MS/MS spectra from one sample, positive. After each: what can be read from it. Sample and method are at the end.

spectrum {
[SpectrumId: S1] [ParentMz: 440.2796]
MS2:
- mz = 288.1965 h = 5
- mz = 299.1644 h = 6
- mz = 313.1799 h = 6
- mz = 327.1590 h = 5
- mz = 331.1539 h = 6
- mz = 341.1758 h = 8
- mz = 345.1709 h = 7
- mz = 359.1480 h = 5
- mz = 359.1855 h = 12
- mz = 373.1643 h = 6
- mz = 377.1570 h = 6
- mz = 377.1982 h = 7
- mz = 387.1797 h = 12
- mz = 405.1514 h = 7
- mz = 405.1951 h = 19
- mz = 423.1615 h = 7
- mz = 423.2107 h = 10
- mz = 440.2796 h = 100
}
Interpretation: No formula scored well. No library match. Observed at 418 s.

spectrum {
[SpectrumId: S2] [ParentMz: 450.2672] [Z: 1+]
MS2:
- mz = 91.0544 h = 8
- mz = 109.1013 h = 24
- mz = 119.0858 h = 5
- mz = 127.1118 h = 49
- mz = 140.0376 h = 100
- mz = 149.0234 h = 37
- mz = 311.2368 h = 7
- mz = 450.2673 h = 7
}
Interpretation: Low-mass fragments fit 127.1118 C8H15O+, 119.0858 C9H11+, 109.1013 C8H13+, 91.0544 C7H7+. Candidate ion formulas, none certain: C25H40NO4S+ (score 0.87, explains 100%). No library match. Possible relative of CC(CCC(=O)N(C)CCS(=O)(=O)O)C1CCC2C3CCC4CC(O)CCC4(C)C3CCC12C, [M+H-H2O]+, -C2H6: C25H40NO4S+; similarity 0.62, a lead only. Observed at 660 s.

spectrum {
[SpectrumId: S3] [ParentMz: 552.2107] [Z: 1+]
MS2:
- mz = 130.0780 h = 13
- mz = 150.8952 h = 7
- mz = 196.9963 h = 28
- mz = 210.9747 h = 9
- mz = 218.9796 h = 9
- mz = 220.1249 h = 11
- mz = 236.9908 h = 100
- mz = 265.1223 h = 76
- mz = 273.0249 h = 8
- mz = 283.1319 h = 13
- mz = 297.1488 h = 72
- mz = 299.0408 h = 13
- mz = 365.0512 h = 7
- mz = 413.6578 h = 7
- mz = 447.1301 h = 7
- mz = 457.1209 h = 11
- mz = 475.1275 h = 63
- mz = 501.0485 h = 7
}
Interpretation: Candidate ion formulas, none certain: C25H35N3O9P+ (score 0.13, explains 78%). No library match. Observed at 669 s.

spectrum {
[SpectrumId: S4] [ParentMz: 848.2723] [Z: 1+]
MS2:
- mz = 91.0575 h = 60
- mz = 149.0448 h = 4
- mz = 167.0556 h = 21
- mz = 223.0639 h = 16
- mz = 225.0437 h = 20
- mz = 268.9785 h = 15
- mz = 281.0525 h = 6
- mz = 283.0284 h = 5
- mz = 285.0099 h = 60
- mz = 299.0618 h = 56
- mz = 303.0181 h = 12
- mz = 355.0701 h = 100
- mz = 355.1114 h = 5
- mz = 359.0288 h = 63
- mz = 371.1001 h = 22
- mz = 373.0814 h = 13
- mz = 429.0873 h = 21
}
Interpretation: Likely siloxane background ion. Observed at 727 s.

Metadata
Source given for the study: environmental samples
MS platform: Q Exactive
Preparation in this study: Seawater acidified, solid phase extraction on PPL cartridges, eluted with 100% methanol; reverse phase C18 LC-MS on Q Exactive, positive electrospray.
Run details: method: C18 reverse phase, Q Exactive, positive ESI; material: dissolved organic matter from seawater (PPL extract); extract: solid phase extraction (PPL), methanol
Title: Lab ETNP 2017 and 2018
MassIVE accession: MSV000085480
